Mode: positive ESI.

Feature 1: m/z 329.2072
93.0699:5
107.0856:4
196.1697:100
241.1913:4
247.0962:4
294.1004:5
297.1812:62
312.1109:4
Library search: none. Formula candidates: C16H29N2O5+ (score 0.35, explains 68%). Neutral losses: CH4O to 297.1812. Eluted at 209 s.

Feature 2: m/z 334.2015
83.0494:1 [C5H7O+]
84.0446:2 [C4H6NO+]
95.0493:1 [C6H7O+]
97.0649:1 [C6H9O+]
107.0856:1 [C8H11+]
109.0649:1 [C7H9O+]
122.0602:5 [C7H8NO+]
123.0806:1 [C8H11O+]
146.0601:4 [C9H8NO+]
151.0755:1 [C9H11O2+]
159.0922:1
165.0916:1 [C10H13O2+]
169.0861:1 [C9H13O3+]
176.1437:3 [C12H18N+]
188.0707:17 [C11H10NO2+]
189.0907:2 [C12H13O2+]
193.0859:2 [C11H13O3+]
205.0980:3
207.1015:2 [C12H15O3+]
221.0797:1
235.0967:4 [C13H15O4+]
239.0910:2
253.1070:5
263.0923:2
263.1249:1
271.1174:3
281.1025:5
281.1386:3
288.1269:1
299.1129:6
299.1479:2
316.1230:2
316.1583:2
316.1919:2 [C19H26NO3+]
317.1200:2
334.2019:100 [C19H28NO4+ precursor]
Ion formula probably C19H28NO4+. Confidence 0.86. Eluted at 220 s.

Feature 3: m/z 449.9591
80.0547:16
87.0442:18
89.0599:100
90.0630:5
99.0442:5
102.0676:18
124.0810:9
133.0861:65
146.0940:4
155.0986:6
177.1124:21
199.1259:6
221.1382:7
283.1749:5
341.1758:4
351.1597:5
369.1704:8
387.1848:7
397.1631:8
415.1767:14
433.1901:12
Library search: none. No formula scored well. Fragments with one fitting formula: 133.0861 C6H13O3+, 89.0599 C4H9O2+, 87.0442 C4H7O2+. Commonly read as 133.0861 (polyethylene glycol unit), 89.0599 (polyethylene glycol unit), though other structures fit. Eluted at 366 s.

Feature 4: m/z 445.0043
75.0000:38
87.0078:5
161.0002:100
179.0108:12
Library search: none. Formula candidates: C11H15N2O13P2+ (score 0.20, explains 100%). Eluted at 412 s.

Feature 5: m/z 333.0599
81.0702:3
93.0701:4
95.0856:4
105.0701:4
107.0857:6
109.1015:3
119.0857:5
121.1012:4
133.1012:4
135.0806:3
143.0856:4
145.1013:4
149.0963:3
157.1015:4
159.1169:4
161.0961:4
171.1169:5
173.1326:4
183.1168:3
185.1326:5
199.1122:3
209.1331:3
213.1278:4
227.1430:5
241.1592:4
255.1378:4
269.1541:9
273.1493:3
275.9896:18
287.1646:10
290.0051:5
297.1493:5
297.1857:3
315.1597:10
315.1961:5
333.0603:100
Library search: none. No formula scored well. Fragments with one fitting formula: 149.0963 C10H13O+, 143.0856 C11H11+, 135.0806 C9H11O+, 121.1012 C9H13+, 119.0857 C9H11+, 109.1015 C8H13+, 107.0857 C8H11+, 105.0701 C8H9+, 95.0856 C7H11+, 93.0701 C7H9+, 81.0702 C6H9+. Eluted at 429 s.

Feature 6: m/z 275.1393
138.0551:44 [C7H8NO2+]
138.0914:24 [C8H12NO+]
140.0708:4 [C7H10NO2+]
164.0706:7 [C9H10NO2+]
202.0865:11 [C12H12NO2+]
202.1232:6 [C13H16NO+]
215.1428:6
229.1351:32
229.1722:5
230.1181:20 [C14H16NO2+]
247.1808:24
257.1265:6
257.1546:5
258.1128:100 [C15H16NO3+]
275.1383:28 [C15H19N2O3+ precursor]
Likely formula C15H18N2O3 ([M+H]+, ion C15H19N2O3+). Confidence 0.83. Eluted at 442 s.

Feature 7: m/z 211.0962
81.0701:5 [C6H9+]
83.0493:1 [C5H7O+]
83.0856:1 [C6H11+]
85.0649:1 [C5H9O+]
91.0543:1 [C7H7+]
93.0698:2 [C7H9+]
95.0856:14 [C7H11+]
105.0700:2 [C8H9+]
107.0856:3 [C8H11+]
109.0649:9 [C7H9O+]
109.1013:2 [C8H13+]
119.0855:3 [C9H11+]
123.0805:4 [C8H11O+]
123.1167:2 [C9H15+]
125.0960:1 [C8H13O+]
129.0701:1 [C10H9+]
133.1013:3 [C10H13+]
137.0961:2 [C9H13O+]
147.0806:1 [C10H11O+]
147.1170:1
151.0755:26 [C9H11O2+]
151.1119:4
165.0911:1 [C10H13O2+]
165.1272:1
169.0861:15 [C9H13O3+]
175.1116:1
175.1488:2
179.0705:2 [C10H11O3+]
179.1070:3
193.1221:3
193.1597:2
196.0728:2
211.0966:100 [C11H15O4+ precursor]
Likely formula C11H14O4 ([M+H]+, ion C11H15O4+). Confidence 0.77. Eluted at 475 s.

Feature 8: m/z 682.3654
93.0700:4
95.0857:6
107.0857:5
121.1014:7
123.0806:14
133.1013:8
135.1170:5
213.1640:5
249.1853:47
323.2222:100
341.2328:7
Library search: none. Formula candidates: C31H56NO15+ (score 0.79, explains 100%). Top candidate: [M+NH4]+ of C31H52O15. Assuming C31H56NO15+: peaks explained: 341.2328 C19H33O5+, 323.2222 C19H31O4+, 249.1853 C16H25O2+, 213.1640 C16H21+, 135.1170 C10H15+, 133.1013 C10H13+, 123.0806 C8H11O+, 121.1014 C9H13+, 107.0857 C8H11+, 95.0857 C7H11+, 93.0700 C7H9+. Eluted at 481 s.

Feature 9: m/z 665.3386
79.0544:4 [C6H7+]
81.0701:5 [C6H9+]
89.0600:5 [C4H9O2+]
93.0702:6 [C7H9+]
95.0857:11 [C7H11+]
105.0698:4 [C8H9+]
107.0857:8 [C8H11+]
109.1014:5 [C8H13+]
119.0858:5 [C9H11+]
121.1013:9 [C9H13+]
123.0806:16 [C8H11O+]
133.1013:13 [C10H13+]
135.1168:6 [C10H15+]
145.1013:4 [C11H13+]
147.1171:7 [C11H15+]
171.1171:5 [C13H15+]
213.1643:7 [C16H21+]
249.1852:61 [C16H25O2+]
323.2221:100 [C19H31O4+]
Ion formula probably C31H53O15+. Confidence 0.65. Eluted at 481 s.

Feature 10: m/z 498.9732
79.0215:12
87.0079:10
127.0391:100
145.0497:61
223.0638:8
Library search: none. No formula scored well. Fragments with one fitting formula: 145.0497 C6H9O4+, 127.0391 C6H7O3+, 87.0079 C3H3O3+. Eluted at 481 s.

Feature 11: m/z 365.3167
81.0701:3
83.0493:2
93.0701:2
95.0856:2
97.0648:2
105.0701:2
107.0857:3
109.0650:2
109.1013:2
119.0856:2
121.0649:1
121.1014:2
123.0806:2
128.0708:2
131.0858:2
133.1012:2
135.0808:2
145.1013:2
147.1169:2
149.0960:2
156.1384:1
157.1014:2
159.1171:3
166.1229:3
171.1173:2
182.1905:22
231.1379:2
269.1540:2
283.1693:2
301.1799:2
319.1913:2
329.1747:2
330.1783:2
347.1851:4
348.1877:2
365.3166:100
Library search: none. Formula candidates: C22H41N2O2+ (score 0.29, explains 76%). Fragments with one fitting formula: 166.1229 C10H16NO+, 159.1171 C12H15+, 157.1014 C12H13+, 156.1384 C9H18NO+, 149.0960 C10H13O+, 147.1169 C11H15+, 145.1013 C11H13+, 135.0808 C9H11O+, 133.1012 C10H13+, 131.0858 C10H11+, 128.0708 C6H10NO2+, 123.0806 C8H11O+, 121.1014 C9H13+, 121.0649 C8H9O+, 119.0856 C9H11+, 109.1013 C8H13+, 109.0650 C7H9O+, 107.0857 C8H11+, 105.0701 C8H9+, 97.0648 C6H9O+, 95.0856 C7H11+, 93.0701 C7H9+, 83.0493 C5H7O+, 81.0701 C6H9+. Eluted at 503 s.

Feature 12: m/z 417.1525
85.0286:100 [C4H5O2+]
99.0442:17 [C5H7O2+]
155.0681:5 [C6H12NaO3+]
303.0842:11 [C14H16NaO6+]
340.2568:9
417.1504:62 [C20H26NaO8+ precursor]
Likely formula C20H26O8 ([M+Na]+, ion C20H26NaO8+). Confidence 0.82. Eluted at 511 s.
Ranked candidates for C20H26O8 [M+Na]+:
- 0.20 6-[2-(5-carboxypentoxycarbonyl)benzoyl]oxyhexanoic acid, O=C(O)CCCCCOC(=O)c1ccccc1C(=O)OCCCCCC(=O)O
- 0.80 not listed

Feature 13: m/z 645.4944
79.0545:41 [C6H7+]
81.0702:100 [C6H9+]
83.0858:16 [C6H11+]
91.0542:28 [C7H7+]
93.0700:54 [C7H9+]
95.0857:96 [C7H11+]
97.1013:17 [C7H13+]
105.0700:52 [C8H9+]
107.0857:45 [C8H11+]
109.1013:66 [C8H13+]
117.0700:16 [C9H9+]
119.0859:36 [C9H11+]
121.1013:94 [C9H13+]
123.1170:34 [C9H15+]
125.0599:26 [C7H9O2+]
131.0858:37 [C10H11+]
133.1013:35 [C10H13+]
135.1169:69 [C10H15+]
137.1328:15 [C10H17+]
143.0860:16 [C11H11+]
145.1014:46 [C11H13+]
147.1169:31 [C11H15+]
149.1327:46 [C11H17+]
157.1012:19 [C12H13+]
159.1167:35 [C12H15+]
161.1327:24 [C12H17+]
163.1484:27 [C12H19+]
171.1171:26 [C13H15+]
173.1322:18 [C13H17+]
175.1481:27 [C13H19+]
185.1325:19 [C14H17+]
189.1638:16 [C14H21+]
369.3510:38
387.3613:24
519.4206:35
537.4316:32
Ion formula probably C36H69O9+. This ion alone may not settle the call. Confidence 0.67. Eluted at 522 s.

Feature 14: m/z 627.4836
79.0545:36 [C6H7+]
81.0701:100 [C6H9+]
83.0857:18 [C6H11+]
89.0598:16
91.0543:27 [C7H7+]
93.0700:54 [C7H9+]
95.0492:18 [C6H7O+]
95.0857:87 [C7H11+]
97.0650:16 [C6H9O+]
99.0441:41 [C5H7O2+]
105.0700:51 [C8H9+]
107.0857:41 [C8H11+]
109.1013:58 [C8H13+]
119.0859:34 [C9H11+]
121.1013:89 [C9H13+]
123.1169:30 [C9H15+]
131.0857:39 [C10H11+]
133.1013:44 [C10H13+]
135.0803:16 [C9H11O+]
135.1171:72 [C10H15+]
145.1013:41 [C11H13+]
147.1171:41 [C11H15+]
149.1329:37 [C11H17+]
151.0757:22 [C9H11O2+]
159.1167:26 [C12H15+]
161.1325:30 [C12H17+]
163.1479:20 [C12H19+]
171.1170:20 [C13H15+]
173.1329:19 [C13H17+]
175.1486:18 [C13H19+]
185.1326:16 [C14H17+]
187.1481:21 [C14H19+]
369.3516:41
387.3620:24 [C27H47O+]
519.4205:37
537.4335:25
Likely formula C36H66O8 ([M+H]+, ion C36H67O8+). Confidence 0.83. Eluted at 523 s.

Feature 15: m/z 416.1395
79.0545:11 [C6H7+]
81.0701:34 [C6H9+]
83.0856:6 [C6H11+]
85.0286:27 [C4H5O2+]
93.0700:8 [C7H9+]
95.0858:8 [C7H11+]
97.0650:7 [C6H9O+]
105.0700:8 [C8H9+]
107.0855:8 [C8H11+]
109.0650:100 [C7H9O+]
109.1013:7 [C8H13+]
113.0959:6 [C7H13O+]
119.0859:8 [C9H11+]
121.1011:7 [C9H13+]
123.0803:7 [C8H11O+]
126.0915:25 [C7H12NO+]
131.0859:7 [C10H11+]
133.1013:10 [C10H13+]
145.1014:6 [C11H13+]
155.0256:7 [C8H8ClO+]
157.1012:6 [C12H13+]
159.0804:15 [C11H11O+]
161.0964:12 [C11H13O+]
166.0863:6 [C9H12NO2+]
187.0755:7 [C12H11O2+]
195.0574:27 [C11H12ClO+]
223.0525:15 [C12H12ClO2+]
223.1497:8
259.0285:6 [C12H13Cl2O2+]
269.1533:6 [C18H21O2+]
273.2354:8
291.1966:8 [C18H27O3+]
305.1306:8 [C18H22ClO2+]
324.0930:8
399.2145:6
416.1334:8
Ion formula probably C20H28Cl2NO4+. Confidence 0.62. Eluted at 542 s.

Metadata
Source given for the study: environmental samples
Mass spectrometer: Q Exactive
Study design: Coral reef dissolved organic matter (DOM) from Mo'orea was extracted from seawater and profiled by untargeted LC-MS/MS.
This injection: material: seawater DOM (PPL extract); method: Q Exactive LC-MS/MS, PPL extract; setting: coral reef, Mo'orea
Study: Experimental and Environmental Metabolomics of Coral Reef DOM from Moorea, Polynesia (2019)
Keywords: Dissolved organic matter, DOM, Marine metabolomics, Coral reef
